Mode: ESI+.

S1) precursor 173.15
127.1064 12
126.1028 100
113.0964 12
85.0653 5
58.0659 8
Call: Fragments with one fitting formula: 126.1028 C6H12N3+. RT 1.4 min.

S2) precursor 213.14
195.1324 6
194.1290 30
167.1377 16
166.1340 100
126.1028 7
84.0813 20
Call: No confident match or formula. RT 1.4 min.

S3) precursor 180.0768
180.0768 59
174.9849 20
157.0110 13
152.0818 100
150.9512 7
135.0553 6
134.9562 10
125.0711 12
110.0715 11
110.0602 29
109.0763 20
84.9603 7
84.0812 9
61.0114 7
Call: Fragments with one fitting formula: 152.0818 C7H10N3O+, 125.0711 C6H9N2O+, 110.0715 C5H8N3+, 110.0602 C6H8NO+, 109.0763 C6H9N2+, 84.0812 C5H10N+. RT 1.5 min.

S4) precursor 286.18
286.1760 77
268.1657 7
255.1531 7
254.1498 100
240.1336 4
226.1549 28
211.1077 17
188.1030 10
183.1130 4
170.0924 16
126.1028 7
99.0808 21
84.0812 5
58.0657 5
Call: Fragments with one fitting formula: 126.1028 C6H12N3+, 99.0808 C6H11O+, 84.0812 C5H10N+, 58.0657 C3H8N+. RT 1.5 min.

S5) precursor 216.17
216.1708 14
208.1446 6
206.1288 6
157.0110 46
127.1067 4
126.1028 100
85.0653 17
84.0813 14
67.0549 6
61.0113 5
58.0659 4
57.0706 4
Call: Fragments with one fitting formula: 126.1028 C6H12N3+, 85.0653 C5H9O+, 84.0813 C5H10N+, 67.0549 C5H7+. RT 1.5 min.

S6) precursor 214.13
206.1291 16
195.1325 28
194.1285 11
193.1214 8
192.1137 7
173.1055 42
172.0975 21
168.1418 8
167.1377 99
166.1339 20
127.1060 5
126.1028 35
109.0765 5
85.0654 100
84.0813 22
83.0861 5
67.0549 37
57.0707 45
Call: Fragments with one fitting formula: 172.0975 C8H14NO3+, 166.1339 C9H16N3+, 126.1028 C6H12N3+, 109.0765 C6H9N2+, 84.0813 C5H10N+. RT 1.4 min.

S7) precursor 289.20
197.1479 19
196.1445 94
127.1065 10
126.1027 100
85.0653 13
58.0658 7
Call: Fragments with one fitting formula: 126.1027 C6H12N3+, 85.0653 C5H9O+, 58.0658 C3H8N+. RT 1.5 min.

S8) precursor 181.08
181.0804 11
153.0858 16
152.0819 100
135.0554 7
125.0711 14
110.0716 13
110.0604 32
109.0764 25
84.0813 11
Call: Ion formula C8H10N3O2+; adduct and structure open. The selected precursor is its M+1 isotope peak. RT 1.5 min.

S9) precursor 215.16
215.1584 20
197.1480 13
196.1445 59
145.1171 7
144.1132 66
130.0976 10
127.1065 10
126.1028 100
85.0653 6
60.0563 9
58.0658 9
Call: Fragments with one fitting formula: 144.1132 C6H14N3O+, 130.0976 C5H12N3O+, 126.1028 C6H12N3+. RT 1.5 min.

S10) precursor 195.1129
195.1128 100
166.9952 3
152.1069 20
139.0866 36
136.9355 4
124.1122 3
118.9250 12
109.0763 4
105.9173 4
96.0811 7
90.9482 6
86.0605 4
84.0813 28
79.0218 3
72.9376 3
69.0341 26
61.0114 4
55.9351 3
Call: Fragments with one fitting formula: 152.1069 C9H14NO+, 139.0866 C7H11N2O+, 124.1122 C8H14N+, 109.0763 C6H9N2+, 96.0811 C6H10N+, 86.0605 C4H8NO+, 84.0813 C5H10N+, 69.0341 C4H5O+. RT 1.6 min.

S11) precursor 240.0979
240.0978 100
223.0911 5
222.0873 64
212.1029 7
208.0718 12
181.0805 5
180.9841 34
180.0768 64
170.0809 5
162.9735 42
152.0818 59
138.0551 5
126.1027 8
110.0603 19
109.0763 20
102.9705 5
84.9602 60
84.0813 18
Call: Fragments with one fitting formula: 152.0818 C7H10N3O+, 138.0551 C7H8NO2+, 126.1027 C6H12N3+, 110.0603 C6H8NO+, 109.0763 C6H9N2+, 84.0813 C5H10N+. RT 1.5 min.

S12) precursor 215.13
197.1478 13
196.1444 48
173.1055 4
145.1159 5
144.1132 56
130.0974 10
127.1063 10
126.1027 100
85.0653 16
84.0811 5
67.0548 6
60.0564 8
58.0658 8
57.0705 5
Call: Fragments with one fitting formula: 85.0653 C5H9O+, 84.0811 C5H10N+, 67.0548 C5H7+, 58.0658 C3H8N+, 57.0705 C4H9+. RT 1.5 min.

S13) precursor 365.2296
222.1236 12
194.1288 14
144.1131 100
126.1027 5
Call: Fragments with one fitting formula: 144.1131 C6H14N3O+, 126.1027 C6H12N3+. RT 1.4 min.

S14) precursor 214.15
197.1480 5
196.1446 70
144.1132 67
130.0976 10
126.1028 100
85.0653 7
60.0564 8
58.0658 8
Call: No annotation. RT 1.5 min.

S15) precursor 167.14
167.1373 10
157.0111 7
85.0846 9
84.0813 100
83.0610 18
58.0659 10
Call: Unassigned. RT 1.4 min.

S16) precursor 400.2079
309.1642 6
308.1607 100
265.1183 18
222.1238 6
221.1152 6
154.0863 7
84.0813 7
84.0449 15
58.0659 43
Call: Fragments with one fitting formula: 154.0863 C8H12NO2+, 84.0813 C5H10N+, 84.0449 C4H6NO+. RT 1.4 min.

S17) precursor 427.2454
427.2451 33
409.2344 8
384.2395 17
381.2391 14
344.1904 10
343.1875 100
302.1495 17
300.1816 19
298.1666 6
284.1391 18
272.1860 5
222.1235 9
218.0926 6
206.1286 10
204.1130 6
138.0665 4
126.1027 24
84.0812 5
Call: Fragments with one fitting formula: 126.1027 C6H12N3+. RT 1.4 min.

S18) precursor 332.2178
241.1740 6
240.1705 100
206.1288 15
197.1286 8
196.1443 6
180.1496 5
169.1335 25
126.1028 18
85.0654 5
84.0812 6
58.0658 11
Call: Fragments with one fitting formula: 169.1335 C9H17N2O+, 126.1028 C6H12N3+, 84.0812 C5H10N+. RT 1.6 min.

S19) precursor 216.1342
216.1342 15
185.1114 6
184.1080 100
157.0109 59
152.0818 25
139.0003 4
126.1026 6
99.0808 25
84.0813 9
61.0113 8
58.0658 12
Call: Fragments with one fitting formula: 126.1026 C6H12N3+, 99.0808 C6H11O+, 84.0813 C5H10N+, 58.0658 C3H8N+. RT 1.3 min.

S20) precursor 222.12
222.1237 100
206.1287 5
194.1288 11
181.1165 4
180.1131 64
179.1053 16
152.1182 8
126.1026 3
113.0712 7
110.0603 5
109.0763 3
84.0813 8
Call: Fragments with one fitting formula: 152.1182 C8H14N3+, 113.0712 C5H9N2O+, 110.0603 C6H8NO+, 84.0813 C5H10N+. RT 1.5 min.

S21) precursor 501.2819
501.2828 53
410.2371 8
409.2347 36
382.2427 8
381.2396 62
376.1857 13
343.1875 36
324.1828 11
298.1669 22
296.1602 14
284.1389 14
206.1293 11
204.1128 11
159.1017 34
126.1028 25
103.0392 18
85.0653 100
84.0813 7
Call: Fragments with one fitting formula: 159.1017 C8H15O3+, 126.1028 C6H12N3+, 103.0392 C4H7O3+, 85.0653 C5H9O+, 84.0813 C5H10N+. RT 1.4 min.

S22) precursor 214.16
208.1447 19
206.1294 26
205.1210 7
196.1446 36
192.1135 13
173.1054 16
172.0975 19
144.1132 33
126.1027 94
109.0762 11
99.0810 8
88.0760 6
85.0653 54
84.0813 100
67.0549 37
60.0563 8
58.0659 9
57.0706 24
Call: Fragments with one fitting formula: 84.0813 C5H10N+, 67.0549 C5H7+. RT 1.5 min.

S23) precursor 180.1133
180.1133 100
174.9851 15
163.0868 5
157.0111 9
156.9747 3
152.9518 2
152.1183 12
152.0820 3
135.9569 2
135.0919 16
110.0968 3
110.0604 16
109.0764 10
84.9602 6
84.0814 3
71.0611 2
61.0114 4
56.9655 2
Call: Fragments with one fitting formula: 152.1183 C8H14N3+, 152.0820 C7H10N3O+, 135.0919 C8H11N2+, 110.0968 C7H12N+, 110.0604 C6H8NO+, 109.0764 C6H9N2+, 84.0814 C5H10N+. RT 1.3 min.

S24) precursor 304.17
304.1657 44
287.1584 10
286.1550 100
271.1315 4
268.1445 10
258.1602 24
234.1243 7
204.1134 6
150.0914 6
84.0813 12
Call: Fragments with one fitting formula: 84.0813 C5H10N+. RT 1.5 min.

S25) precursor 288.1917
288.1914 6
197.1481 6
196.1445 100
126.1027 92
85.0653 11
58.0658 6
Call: Fragments with one fitting formula: 126.1027 C6H12N3+, 85.0653 C5H9O+, 58.0658 C3H8N+. RT 1.5 min.

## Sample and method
Species: Euphorbiaceae
MS platform: Q-Exactive Plus
Preparation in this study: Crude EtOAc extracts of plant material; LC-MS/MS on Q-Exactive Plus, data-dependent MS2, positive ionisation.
Material: plant crude extract
Setting: New Caledonia
Extract: ethyl acetate
Method: Q-Exactive Plus, ddMS2, positive mode
Study: New Caledonian Euphorbiaceae part2
